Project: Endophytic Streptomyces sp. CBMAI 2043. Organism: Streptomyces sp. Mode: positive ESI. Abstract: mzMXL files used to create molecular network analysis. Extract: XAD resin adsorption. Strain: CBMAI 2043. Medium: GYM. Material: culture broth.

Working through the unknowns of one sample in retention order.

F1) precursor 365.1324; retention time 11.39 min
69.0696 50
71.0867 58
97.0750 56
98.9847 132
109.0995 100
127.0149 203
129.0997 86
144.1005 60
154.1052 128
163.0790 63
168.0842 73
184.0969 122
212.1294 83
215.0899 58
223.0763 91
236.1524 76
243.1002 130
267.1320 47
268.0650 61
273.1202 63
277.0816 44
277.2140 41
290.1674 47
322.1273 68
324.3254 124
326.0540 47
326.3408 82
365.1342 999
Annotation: Tentative composition C20H22NaO5+.

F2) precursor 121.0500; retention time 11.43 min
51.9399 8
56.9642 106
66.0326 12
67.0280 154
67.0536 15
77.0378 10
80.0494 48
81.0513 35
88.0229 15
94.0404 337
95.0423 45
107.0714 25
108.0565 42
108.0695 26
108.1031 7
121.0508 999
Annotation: The ion is C5H5N4+. A better scan would help confirm this.

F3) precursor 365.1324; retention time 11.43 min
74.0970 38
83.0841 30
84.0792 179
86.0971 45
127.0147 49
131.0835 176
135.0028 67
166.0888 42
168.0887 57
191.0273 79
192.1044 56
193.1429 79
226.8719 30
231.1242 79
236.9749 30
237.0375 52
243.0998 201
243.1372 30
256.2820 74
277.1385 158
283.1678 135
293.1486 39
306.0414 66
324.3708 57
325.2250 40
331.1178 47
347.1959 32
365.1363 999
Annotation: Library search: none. No formula scored well. By mass alone: 86.0971 C5H12N+, 74.0970 C4H12N+. Often a marker: 86.0971 (leucine or isoleucine immonium); isomers are possible.

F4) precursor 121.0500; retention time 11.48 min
52.0170 28
56.9640 64
67.0285 134 C3H3N2+ loss of C2H2N2
70.0124 38
80.0492 37
83.0487 14
88.0231 17
94.0400 274 C4H4N3+ loss of HCN
94.1279 8
95.0361 8
105.0698 10
106.0642 8
107.0740 9
108.0672 21
121.0509 999 C5H5N4+ precursor
Annotation: Tentatively Purine, c1ncc2nc[nH]c2n1 (C5H4N4, [M+H]+). Confidence 0.69.
Ranked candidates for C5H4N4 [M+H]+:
- Purine, c1ncc2nc[nH]c2n1, p=0.69
- 2,4,7,8-tetrazabicyclo[4.2.1]nona-1(8),2,4,6(9)-tetraene, C1=NC=Nc2cc1[nH]n2, p=0.03
- something else, p=0.28

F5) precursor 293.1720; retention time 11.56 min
55.0527 100
57.0693 633 C4H9+
58.0729 81
69.0697 65 C5H9+
79.0532 81
81.0699 77 C6H9+
83.0488 81 C5H7O+
95.0854 113 C7H11+
107.0818 73
111.0447 403 C6H7O2+
125.0216 75
125.0946 70
136.0737 77
140.9178 79
153.0559 278
167.0862 67
167.1402 62
170.9276 101
181.0490 659 C9H9O4+
182.0538 124
191.1062 227 C12H15O2+
195.1017 310 C11H15O3+ loss of C6H10O
209.1169 521 C12H17O3+ loss of C5H8O
210.1193 130
214.9180 141
219.1024 207 C13H15O3+ loss of C4H10O
237.1129 414 C13H17O4+ loss of C4H8
293.1755 999 C17H25O4+ precursor
Annotation: Tentative composition C17H25O4+. A better scan would help confirm this. Confidence 0.81.

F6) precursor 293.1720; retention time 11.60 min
55.0536 72 C4H7+
57.0692 535 C4H9+
81.0701 74 C6H9+
109.1009 53 C8H13+
111.0440 161 C6H7O2+
111.0818 52
123.1158 46
125.0222 59
137.0225 49 C7H5O3+
139.0401 52
151.0768 59
153.0545 236 C8H9O3+
163.0403 99
163.1125 63 C11H15O+
164.1140 48
167.1044 45
181.0495 410 C9H9O4+
181.1227 112 C11H17O2+
182.0541 76
191.1063 96 C12H15O2+
195.1016 120 C11H15O3+ loss of C6H10O
195.8777 36
209.1172 397 C12H17O3+ loss of C5H8O
214.9174 63
219.1007 61 C13H15O3+ loss of C4H10O
237.1127 395 C13H17O4+ loss of C4H8
251.1251 62
293.1743 999 C17H25O4+ precursor
Annotation: Tentative composition C17H25O4+. A better scan would help confirm this. Confidence 0.80.

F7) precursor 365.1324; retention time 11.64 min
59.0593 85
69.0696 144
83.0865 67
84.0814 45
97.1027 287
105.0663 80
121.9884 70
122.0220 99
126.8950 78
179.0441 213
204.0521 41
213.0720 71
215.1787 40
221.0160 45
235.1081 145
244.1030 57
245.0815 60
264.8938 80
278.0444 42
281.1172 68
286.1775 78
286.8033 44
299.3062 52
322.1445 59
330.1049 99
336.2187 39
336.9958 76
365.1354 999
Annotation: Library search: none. No formula scored well. By mass alone: 84.0814 C5H10N+, 69.0696 C5H9+. Often a marker: 84.0814 (lysine or pipecolate immonium); isomers are possible.

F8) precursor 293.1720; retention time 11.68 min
55.0538 65 C4H7+
57.0696 682 C4H9+
67.0537 111 C5H7+
69.0695 158 C5H9+
83.0490 110 C5H7O+
97.0649 94 C6H9O+
97.1007 75 C7H13+
99.9846 63
111.0447 257 C6H7O2+
111.0792 73
139.0768 88
145.1009 70 C11H13+
153.0556 430 C8H9O3+
163.0390 117 C9H7O3+
164.9849 59
181.0491 526 C9H9O4+
182.0545 141
191.1069 215 C12H15O2+
195.1014 144 C11H15O3+ loss of C6H10O
207.1000 74
209.1185 634
210.1208 218
214.9186 70
219.1018 77 C13H15O3+ loss of C4H10O
234.1347 60
237.1123 535 C13H17O4+ loss of C4H8
238.1131 75
293.1750 999 C17H25O4+ precursor
Annotation: Tentative composition C17H25O4+. A better scan would help confirm this. Confidence 0.81.

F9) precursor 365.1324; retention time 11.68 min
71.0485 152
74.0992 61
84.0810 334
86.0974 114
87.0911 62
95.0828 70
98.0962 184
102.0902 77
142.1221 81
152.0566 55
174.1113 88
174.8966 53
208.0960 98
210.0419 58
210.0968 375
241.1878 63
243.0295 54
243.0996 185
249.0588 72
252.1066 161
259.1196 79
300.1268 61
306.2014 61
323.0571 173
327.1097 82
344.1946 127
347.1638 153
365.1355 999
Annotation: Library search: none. No formula scored well. By mass alone: 98.0962 C6H12N+, 87.0911 C4H11N2+, 84.0810 C5H10N+. Often a marker: 84.0810 (lysine or pipecolate immonium); isomers are possible.

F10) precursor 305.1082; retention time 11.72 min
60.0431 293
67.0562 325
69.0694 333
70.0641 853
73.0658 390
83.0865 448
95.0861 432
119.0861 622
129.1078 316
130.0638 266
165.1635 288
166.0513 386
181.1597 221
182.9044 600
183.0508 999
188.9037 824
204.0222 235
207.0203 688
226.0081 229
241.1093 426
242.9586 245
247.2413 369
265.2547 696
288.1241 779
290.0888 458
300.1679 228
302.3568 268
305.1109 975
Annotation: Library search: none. No formula scored well. By mass alone: 95.0861 C7H11+, 69.0694 C5H9+.

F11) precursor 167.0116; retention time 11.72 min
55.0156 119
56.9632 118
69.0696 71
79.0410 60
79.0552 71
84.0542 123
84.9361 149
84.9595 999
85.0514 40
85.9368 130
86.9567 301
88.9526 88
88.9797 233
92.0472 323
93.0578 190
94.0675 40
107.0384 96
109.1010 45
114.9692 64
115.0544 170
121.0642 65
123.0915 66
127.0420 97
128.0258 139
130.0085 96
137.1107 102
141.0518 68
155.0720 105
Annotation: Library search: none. No formula scored well.

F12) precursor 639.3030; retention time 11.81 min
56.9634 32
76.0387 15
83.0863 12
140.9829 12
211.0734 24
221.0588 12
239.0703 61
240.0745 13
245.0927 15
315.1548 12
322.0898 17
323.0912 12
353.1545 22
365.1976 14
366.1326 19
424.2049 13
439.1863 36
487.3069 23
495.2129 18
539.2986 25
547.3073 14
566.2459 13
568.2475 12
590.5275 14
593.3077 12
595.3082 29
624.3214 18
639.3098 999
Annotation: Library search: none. No formula scored well. By mass alone: 83.0863 C6H11+, 76.0387 C2H6NO2+.

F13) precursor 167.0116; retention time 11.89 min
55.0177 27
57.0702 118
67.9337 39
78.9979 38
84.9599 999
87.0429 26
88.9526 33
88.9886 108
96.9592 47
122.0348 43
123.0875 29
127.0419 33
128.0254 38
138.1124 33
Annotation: Likely inorganic or metal-containing ion. A better scan would help confirm this. Confidence 0.77.

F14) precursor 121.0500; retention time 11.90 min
52.0192 38 C3H2N+ loss of C2H3N3
53.0213 26
56.0493 20
56.9640 164
60.9842 11
61.0059 33
66.0326 12
67.0288 170 C3H3N2+ loss of C2H2N2
68.9953 13
69.0464 11
77.0397 26
91.0541 25
94.0402 524 C4H4N3+ loss of HCN
95.0379 40
121.0515 999 C5H5N4+ precursor
Annotation: Tentatively Purine, c1ncc2nc[nH]c2n1 (C5H4N4, [M+H]+). Confidence 0.69.
Ranked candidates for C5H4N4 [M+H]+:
- Purine, c1ncc2nc[nH]c2n1, p=0.69
- 2,4,7,8-tetrazabicyclo[4.2.1]nona-1(8),2,4,6(9)-tetraene, C1=NC=Nc2cc1[nH]n2, p=0.03
- something else, p=0.28

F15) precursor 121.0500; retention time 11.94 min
52.0168 16
55.0537 23
56.9646 224
61.0079 43
67.0287 232 C3H3N2+ loss of C2H2N2
67.0534 15
79.0185 35
79.0541 13
81.0697 33
83.0497 14
93.0544 10
94.0403 489 C4H4N3+ loss of HCN
95.0450 32
106.0642 17
121.0516 999 C5H5N4+ precursor
Annotation: [M+H]+ of C5H4N4, probably Purine, c1ncc2nc[nH]c2n1. Confidence 0.70.
Ranked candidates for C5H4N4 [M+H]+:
- Purine, c1ncc2nc[nH]c2n1, p=0.70
- 2,4,7,8-tetrazabicyclo[4.2.1]nona-1(8),2,4,6(9)-tetraene, C1=NC=Nc2cc1[nH]n2, p=0.03
- something else, p=0.27

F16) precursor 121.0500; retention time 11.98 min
50.0005 11
55.0541 20
56.9639 160
65.0392 12
67.0286 143 C3H3N2+ loss of C2H2N2
77.0152 37
80.0490 18
94.0401 438 C4H4N3+ loss of HCN
94.0608 17
95.0441 26
104.0242 31
105.0697 34
107.0724 35
110.0827 20
121.0512 999 C5H5N4+ precursor
Annotation: Tentatively Purine, c1ncc2nc[nH]c2n1 (C5H4N4, [M+H]+). Confidence 0.69.
Ranked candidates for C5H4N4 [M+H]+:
- Purine, c1ncc2nc[nH]c2n1, p=0.69
- 2,4,7,8-tetrazabicyclo[4.2.1]nona-1(8),2,4,6(9)-tetraene, C1=NC=Nc2cc1[nH]n2, p=0.03
- something else, p=0.28

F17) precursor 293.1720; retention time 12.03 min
57.0700 694 C4H9+
58.0744 88
83.0487 93 C5H7O+
94.0659 70
95.0861 93 C7H11+
97.0645 107 C6H9O+
97.1003 70 C7H13+
109.0289 152 C6H5O2+
111.0444 367 C6H7O2+
111.0804 154 C7H11O+
120.0447 73
139.0397 129 C7H7O3+
150.1327 80
153.0559 312
163.0382 229 C9H7O3+
167.1044 82
173.1325 96 C13H17+
181.0517 809
182.0549 154
191.1089 225
195.1019 206 C11H15O3+ loss of C6H10O
209.1179 845 C12H17O3+ loss of C5H8O
210.1211 160
211.0316 73
214.9177 67
237.1126 438 C13H17O4+ loss of C4H8
238.1171 246
293.1753 999 C17H25O4+ precursor
Annotation: Tentative composition C17H25O4+. A better scan would help confirm this. Confidence 0.82.

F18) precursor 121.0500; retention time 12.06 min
52.0168 10
56.9638 111
61.0068 11
67.0283 138 C3H3N2+ loss of C2H2N2
67.0524 9
74.9735 16
93.0468 22
94.0406 377 C4H4N3+ loss of HCN
121.0513 999 C5H5N4+ precursor
Annotation: [M+H]+ of C5H4N4, probably Purine, c1ncc2nc[nH]c2n1. Confidence 0.70.
Ranked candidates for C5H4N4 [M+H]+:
- Purine, c1ncc2nc[nH]c2n1, p=0.70
- 2,4,7,8-tetrazabicyclo[4.2.1]nona-1(8),2,4,6(9)-tetraene, C1=NC=Nc2cc1[nH]n2, p=0.03
- something else, p=0.27

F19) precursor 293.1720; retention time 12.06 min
57.0699 450 C4H9+
67.0534 57 C5H7+
69.0698 118 C5H9+
83.0485 43 C5H7O+
83.0860 88 C6H11+
84.0808 44
95.0857 54 C7H11+
107.0843 51
110.1052 53
111.0440 169 C6H7O2+
125.0233 70 C6H5O3+
125.0606 112 C7H9O2+
145.1010 43 C11H13+
153.0549 210 C8H9O3+
163.0363 94
163.1113 123 C11H15O+
164.8996 51
181.0496 374 C9H9O4+
191.1059 49 C12H15O2+
192.1001 52
195.1014 135 C11H15O3+ loss of C6H10O
195.1496 53
209.1174 360 C12H17O3+ loss of C5H8O
214.9172 136
219.1034 89
237.1120 295 C13H17O4+ loss of C4H8
238.1150 102
293.1746 999 C17H25O4+ precursor
Annotation: Tentative composition C17H25O4+. A better scan would help confirm this. Confidence 0.82.
